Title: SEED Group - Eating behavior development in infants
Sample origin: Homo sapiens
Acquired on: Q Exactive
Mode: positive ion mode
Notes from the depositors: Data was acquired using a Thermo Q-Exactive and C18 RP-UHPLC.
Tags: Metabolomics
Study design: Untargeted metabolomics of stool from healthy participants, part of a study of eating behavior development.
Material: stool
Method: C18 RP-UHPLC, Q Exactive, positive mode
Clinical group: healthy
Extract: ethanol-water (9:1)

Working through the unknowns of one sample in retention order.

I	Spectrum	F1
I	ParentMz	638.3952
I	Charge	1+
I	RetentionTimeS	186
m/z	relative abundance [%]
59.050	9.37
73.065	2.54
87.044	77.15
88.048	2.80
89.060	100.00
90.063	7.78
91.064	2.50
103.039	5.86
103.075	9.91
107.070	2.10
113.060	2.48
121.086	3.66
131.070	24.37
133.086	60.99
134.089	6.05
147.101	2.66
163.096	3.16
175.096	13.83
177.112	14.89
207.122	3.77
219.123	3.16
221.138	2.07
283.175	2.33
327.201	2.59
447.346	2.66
C27H60NO15+; most likely C27H56O15 as [M+NH4]+. No structure assigned. Estimated probability 0.72.
Annotated peaks: 177.112 C8H17O4+; 175.096 C8H15O4+; 131.070 C6H11O3+; 103.075 C5H11O2+; 103.039 C4H7O3+; 89.060 C4H9O2+; 87.044 C4H7O2+; 59.050 C3H7O+

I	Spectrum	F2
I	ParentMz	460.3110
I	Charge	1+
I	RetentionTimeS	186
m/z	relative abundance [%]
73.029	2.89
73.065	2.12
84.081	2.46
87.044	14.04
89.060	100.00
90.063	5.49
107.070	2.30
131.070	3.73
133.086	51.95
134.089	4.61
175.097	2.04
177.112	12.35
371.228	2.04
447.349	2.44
C20H46NO10+; most likely C20H42O10 as [M+NH4]+. No structure assigned. Class: Organooxygen compounds. Estimated probability 0.88.
Possible structures for C20H42O10 [M+NH4]+ (probability): PEG-10EO, CCOCCOCCOCCOCCOCCOCCOCCOCCOCCO (0.50); not listed (0.50)
Annotated peaks: 177.112 C8H17O4+; 89.060 C4H9O2+; 87.044 C4H7O2+

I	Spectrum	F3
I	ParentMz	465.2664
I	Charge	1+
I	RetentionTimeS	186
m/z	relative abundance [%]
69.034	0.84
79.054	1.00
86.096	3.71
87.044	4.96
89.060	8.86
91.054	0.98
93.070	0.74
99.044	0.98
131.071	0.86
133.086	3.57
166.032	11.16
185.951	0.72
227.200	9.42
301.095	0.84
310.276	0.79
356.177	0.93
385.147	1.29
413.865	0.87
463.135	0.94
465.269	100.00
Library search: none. No formula scored well. Fragments with one fitting formula: 131.071 C6H11O3+, 99.044 C5H7O2+, 93.070 C7H9+, 91.054 C7H7+, 89.060 C4H9O2+, 87.044 C4H7O2+, 86.096 C5H12N+, 79.054 C6H7+, 69.034 C4H5O+.
